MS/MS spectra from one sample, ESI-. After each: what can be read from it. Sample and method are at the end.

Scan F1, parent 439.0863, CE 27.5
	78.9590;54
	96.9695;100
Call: Ion formula probably C12H24O15P-.
Fragment ions: 96.9695 = H2O4P- | 78.9590 = O3P-

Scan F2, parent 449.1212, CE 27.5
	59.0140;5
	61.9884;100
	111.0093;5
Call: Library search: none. Ranked ion formulas (unconfirmed): C21H25N2O5S2- 0.70; C20H21N2O10- 0.16. Under C21H25N2O5S2-: assigned ions: 111.0093 C5H3O3-, 59.0140 C2H3O2-.

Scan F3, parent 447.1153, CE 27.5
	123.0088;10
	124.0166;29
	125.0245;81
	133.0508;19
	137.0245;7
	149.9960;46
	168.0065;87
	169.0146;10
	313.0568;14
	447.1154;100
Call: Likely formula C18H24O13 ([M-H]-, ion C18H23O13-).
Fragment ions: 447.1154 = C18H23O13- (precursor) | 313.0568 = C13H13O9- loss of C5H10O4 | 169.0146 = C7H5O5- | 168.0065 = C7H4O5-• | 137.0245 = C7H5O3- | 133.0508 = C5H9O4- | 125.0245 = C6H5O3- | 124.0166 = C6H4O3-•

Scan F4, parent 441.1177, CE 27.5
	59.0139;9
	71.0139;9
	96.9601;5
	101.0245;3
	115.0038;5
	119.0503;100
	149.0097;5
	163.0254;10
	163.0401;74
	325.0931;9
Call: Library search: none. Ranked ion formulas (unconfirmed): C23H21O9- 0.49. By mass alone: 71.0139 C3H3O2-, 59.0139 C2H3O2-.

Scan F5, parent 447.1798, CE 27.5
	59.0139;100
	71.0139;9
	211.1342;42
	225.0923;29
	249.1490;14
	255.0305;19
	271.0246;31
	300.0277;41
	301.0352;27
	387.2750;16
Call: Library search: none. No formula scored well. By mass alone: 71.0139 C3H3O2-, 59.0139 C2H3O2-.

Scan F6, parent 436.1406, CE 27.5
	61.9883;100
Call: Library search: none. Ranked ion formulas (unconfirmed): C24H22NO7- 0.72.

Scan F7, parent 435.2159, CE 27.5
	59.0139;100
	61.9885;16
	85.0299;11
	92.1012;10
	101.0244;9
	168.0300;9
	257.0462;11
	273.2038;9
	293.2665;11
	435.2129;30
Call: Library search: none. Ranked ion formulas (unconfirmed): C19H35N2O7S- 0.10. By mass alone: 101.0244 C4H5O3-, 85.0299 C4H5O2-, 59.0139 C2H3O2-.

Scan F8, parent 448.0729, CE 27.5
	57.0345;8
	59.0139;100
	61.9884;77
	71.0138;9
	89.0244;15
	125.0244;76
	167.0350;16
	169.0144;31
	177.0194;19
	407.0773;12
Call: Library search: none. Ranked ion formulas (unconfirmed): C16H18NO14- 0.88. Under C16H18NO14-: assigned ions: 177.0194 C9H5O4-, 169.0144 C7H5O5-, 167.0350 C8H7O4-, 125.0244 C6H5O3-, 89.0244 C3H5O3-, 71.0138 C3H3O2-, 59.0139 C2H3O2-, 57.0345 C3H5O-.

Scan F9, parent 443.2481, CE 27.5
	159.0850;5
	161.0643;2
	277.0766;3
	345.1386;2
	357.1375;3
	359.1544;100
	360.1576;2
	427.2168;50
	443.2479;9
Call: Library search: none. Ranked ion formulas (unconfirmed): C23H39O6S- 0.41; C24H35N4O2S- 0.16.

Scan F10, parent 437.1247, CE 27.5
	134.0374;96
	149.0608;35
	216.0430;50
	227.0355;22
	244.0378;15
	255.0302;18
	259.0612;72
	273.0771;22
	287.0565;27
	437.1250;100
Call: Ion formula probably C24H21O8-.
Fragment ions: 437.1250 = C24H21O8- (precursor) | 287.0565 = C15H11O6- loss of C9H10O2 | 273.0771 = C15H13O5- loss of C9H8O3 | 259.0612 = C14H11O5- loss of C10H10O3 | 244.0378 = C13H8O5-• | 227.0355 = C13H7O4- | 216.0430 = C12H8O4-• | 149.0608 = C9H9O2- | 134.0374 = C8H6O2-•

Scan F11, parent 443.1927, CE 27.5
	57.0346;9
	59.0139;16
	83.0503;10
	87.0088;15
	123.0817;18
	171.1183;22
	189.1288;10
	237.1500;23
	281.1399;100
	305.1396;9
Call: [M-H]- of C21H32O10; probably CC(C=CC1(O)C2(C)COC1(C)CC(O)C2)=CC(=O)OC1OC(CO)C(O)C(O)C1O or a near isomer. Class: Prenol lipids.
Fragment ions: 305.1396 = C17H21O5- loss of C4H10O5 | 281.1399 = C15H21O5- loss of C6H10O5 | 237.1500 = C14H21O3- | 189.1288 = C13H17O- | 171.1183 = C13H15- | 123.0817 = C8H11O- | 87.0088 = C3H3O3- | 83.0503 = C5H7O- | 59.0139 = C2H3O2- | 57.0346 = C3H5O-
Candidates for C21H32O10 [M-H]-, with the chance of each: CC(C=CC1(O)C2(C)COC1(C)CC(O)C2)=CC(=O)OC1OC(CO)C(O)C(O)C1O (0.33) | dihydrophaseic acid 4-O-glucoside, CC(C=CC1(O)C2(C)COC1(C)CC(OC1OC(CO)C(O)C(O)C1O)C2)=CC(=O)O (0.04) | something else (0.63)

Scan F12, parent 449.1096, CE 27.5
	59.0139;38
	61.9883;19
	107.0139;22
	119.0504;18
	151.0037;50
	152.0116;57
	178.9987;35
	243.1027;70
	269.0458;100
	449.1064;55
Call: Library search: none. Ranked ion formulas (unconfirmed): C21H21O11- 0.84; C22H17N4O7- 0.12. Under C21H21O11-: main product ions: 269.0458 C15H9O5-, 243.1027 C15H15O3-, 119.0504 C8H7O-, 59.0139 C2H3O2-. Neutral losses: C6H12O6 to 269.0458.

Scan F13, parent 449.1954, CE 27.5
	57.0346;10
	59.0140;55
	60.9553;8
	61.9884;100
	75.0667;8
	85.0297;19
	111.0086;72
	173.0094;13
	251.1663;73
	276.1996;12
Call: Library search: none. Ranked ion formulas (unconfirmed): C19H33N2O8S- 0.53. Under C19H33N2O8S-: main product ions: 276.1996 C14H30NO2S-, 251.1663 C15H23O3-, 173.0094 C6H5O6-, 111.0086 C5H3O3-, 85.0297 C4H5O2-, 59.0140 C2H3O2-, 57.0346 C3H5O-.

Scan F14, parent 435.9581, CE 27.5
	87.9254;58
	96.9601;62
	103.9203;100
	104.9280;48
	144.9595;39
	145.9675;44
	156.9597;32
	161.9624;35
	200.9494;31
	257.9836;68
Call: Likely inorganic or metal-containing ion.

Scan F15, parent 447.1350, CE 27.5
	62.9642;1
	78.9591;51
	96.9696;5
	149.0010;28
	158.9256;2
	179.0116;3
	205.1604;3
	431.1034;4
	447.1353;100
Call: Ion formula probably C19H29O8P2-.
Fragment ions: 447.1353 = C19H29O8P2- (precursor) | 431.1034 = C18H25O8P2- loss of CH4 | 205.1604 = C14H21O- | 179.0116 = C5H8O5P- | 149.0010 = C4H6O4P- | 96.9696 = H2O4P- | 78.9591 = O3P-
Candidates for C19H30O8P2 [M-H]-, with the chance of each: CC(C)(C)c1ccc(OP2(=O)OCC3(COP(=O)(O)OC3)CO2)c(C(C)(C)C)c1 (0.47) | something else (0.53)

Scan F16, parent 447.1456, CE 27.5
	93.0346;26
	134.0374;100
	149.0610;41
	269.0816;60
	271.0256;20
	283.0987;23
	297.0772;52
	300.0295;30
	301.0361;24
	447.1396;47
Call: Ion formula probably C26H23O7-.
Fragment ions: 301.0361 = C15H9O7- loss of C11H14 | 297.0772 = C17H13O5- loss of C9H10O2 | 283.0987 = C17H15O4- loss of C9H8O3 | 269.0816 = C16H13O4- loss of C10H10O3 | 149.0610 = C9H9O2- | 134.0374 = C8H6O2-• | 93.0346 = C6H5O-

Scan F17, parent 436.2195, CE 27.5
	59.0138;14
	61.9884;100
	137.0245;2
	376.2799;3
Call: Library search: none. Ranked ion formulas (unconfirmed): C19H34NO10- 0.67; C20H38NO5S2- 0.10. By mass alone: 59.0138 C2H3O2-.

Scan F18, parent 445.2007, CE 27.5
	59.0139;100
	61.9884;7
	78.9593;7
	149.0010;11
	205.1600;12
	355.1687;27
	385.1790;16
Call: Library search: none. Ranked ion formulas (unconfirmed): C23H30ClN4O3- 0.09. Neutral losses: C2H4O2 to 385.1790. By mass alone: 59.0139 C2H3O2-.

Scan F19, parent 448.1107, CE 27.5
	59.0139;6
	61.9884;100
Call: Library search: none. Ranked ion formulas (unconfirmed): C17H22NO13- 0.53. By mass alone: 59.0139 C2H3O2-.

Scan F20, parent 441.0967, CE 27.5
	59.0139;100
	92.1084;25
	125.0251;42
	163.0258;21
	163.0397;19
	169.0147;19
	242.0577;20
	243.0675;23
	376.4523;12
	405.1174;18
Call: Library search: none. Ranked ion formulas (unconfirmed): C21H18ClN4O5- 0.15. By mass alone: 125.0251 C6H5O3-, 59.0139 C2H3O2-.

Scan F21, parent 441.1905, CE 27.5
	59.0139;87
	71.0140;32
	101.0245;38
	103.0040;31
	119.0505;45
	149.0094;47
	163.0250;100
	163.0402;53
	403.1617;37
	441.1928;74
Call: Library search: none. Ranked ion formulas (unconfirmed): C25H29O7- 0.43; C18H34O10P- 0.36. By mass alone: 103.0040 C3H3O4-, 101.0245 C4H5O3-, 71.0140 C3H3O2-, 59.0139 C2H3O2-.

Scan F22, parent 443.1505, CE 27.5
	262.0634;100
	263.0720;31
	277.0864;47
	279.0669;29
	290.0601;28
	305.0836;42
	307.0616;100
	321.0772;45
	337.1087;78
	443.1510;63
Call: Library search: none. No formula scored well.

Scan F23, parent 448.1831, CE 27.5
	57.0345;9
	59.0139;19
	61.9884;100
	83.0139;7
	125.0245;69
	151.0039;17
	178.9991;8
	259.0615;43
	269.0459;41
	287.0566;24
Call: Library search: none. No formula scored well. By mass alone: 125.0245 C6H5O3-, 83.0139 C4H3O2-, 59.0139 C2H3O2-, 57.0345 C3H5O-.

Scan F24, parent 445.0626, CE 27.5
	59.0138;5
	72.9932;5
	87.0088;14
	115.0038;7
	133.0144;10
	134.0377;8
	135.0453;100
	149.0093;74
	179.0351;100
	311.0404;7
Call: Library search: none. Ranked ion formulas (unconfirmed): C17H17O14- 0.85; C18H21O9S2- 0.12. If right, neutral C17H18O14, [M-H]-. Under C17H17O14-: peaks explained: 311.0404 C13H11O9-, 179.0351 C9H7O4-, 149.0093 C4H5O6-, 135.0453 C8H7O2-, 133.0144 C4H5O5-, 115.0038 C4H3O4-, 87.0088 C3H3O3-, 72.9932 C2HO3-, 59.0138 C2H3O2-.

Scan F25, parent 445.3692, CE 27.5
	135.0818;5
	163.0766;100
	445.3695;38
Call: Tentatively 13-hydroxy-alpha-tocopherol, Cc1c(C)c2c(c(C)c1O)CCC(C)(CCCC(C)CCCC(C)CCCC(C)CO)O2 or a related isomer (C29H50O3, [M-H]-). Class: Prenol lipids.
Fragment ions: 445.3695 = C29H49O3- (precursor) | 163.0766 = C10H11O2- | 135.0818 = C9H11O-
Candidates for C29H50O3 [M-H]-, with the chance of each: Tocopherylquinone, CC1=C(C)C(=O)C(CCC(C)(O)CCCC(C)CCCC(C)CCCC(C)C)=C(C)C1=O (0.30) | 13-hydroxy-alpha-tocopherol, Cc1c(C)c2c(c(C)c1O)CCC(C)(CCCC(C)CCCC(C)CCCC(C)CO)O2 (0.05) | something else (0.65)

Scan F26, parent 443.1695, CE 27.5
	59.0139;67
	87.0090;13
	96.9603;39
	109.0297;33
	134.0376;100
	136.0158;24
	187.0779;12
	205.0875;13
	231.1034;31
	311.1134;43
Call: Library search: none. No formula scored well. By mass alone: 109.0297 C6H5O2-, 87.0090 C3H3O3-, 59.0139 C2H3O2-.

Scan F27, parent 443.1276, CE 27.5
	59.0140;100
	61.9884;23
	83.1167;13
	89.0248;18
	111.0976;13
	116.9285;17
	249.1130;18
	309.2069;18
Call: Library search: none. Ranked ion formulas (unconfirmed): C22H23N2O6S- 0.33. By mass alone: 89.0248 C3H5O3-, 59.0140 C2H3O2-.

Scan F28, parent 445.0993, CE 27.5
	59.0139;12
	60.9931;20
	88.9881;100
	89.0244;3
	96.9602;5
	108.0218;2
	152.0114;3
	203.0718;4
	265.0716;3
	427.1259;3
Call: Ion formula probably C18H21O13-.
Fragment ions: 88.9881 = C2HO4- | 60.9931 = CHO3- | 59.0139 = C2H3O2-

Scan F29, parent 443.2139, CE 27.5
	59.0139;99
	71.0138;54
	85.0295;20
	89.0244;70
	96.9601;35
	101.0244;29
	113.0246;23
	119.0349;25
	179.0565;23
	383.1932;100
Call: Ion formula probably C18H35O12-.
Fragment ions: 383.1932 = C16H31O10- loss of C2H4O2 | 179.0565 = C6H11O6- | 119.0349 = C4H7O4- | 113.0246 = C5H5O3- | 101.0244 = C4H5O3- | 89.0244 = C3H5O3- | 85.0295 = C4H5O2- | 71.0138 = C3H3O2- | 59.0139 = C2H3O2-

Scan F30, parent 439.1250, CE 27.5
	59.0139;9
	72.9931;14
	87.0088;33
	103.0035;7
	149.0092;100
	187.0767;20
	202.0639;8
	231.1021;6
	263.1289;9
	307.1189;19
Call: Likely formula C20H24O11 ([M-H]-, ion C20H23O11-).
Fragment ions: 307.1189 = C16H19O6- loss of C4H4O5 | 263.1289 = C15H19O4- loss of C5H4O7 | 231.1021 = C14H15O3- | 187.0767 = C12H11O2- | 149.0092 = C4H5O6- | 103.0035 = C3H3O4- | 87.0088 = C3H3O3- | 72.9931 = C2HO3- | 59.0139 = C2H3O2-

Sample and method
Study organism: Cercis glabra
Acquired on: Q Exactive
Title: Reference metabolome of Cercis glabra, several tissues, redundant spectra removed
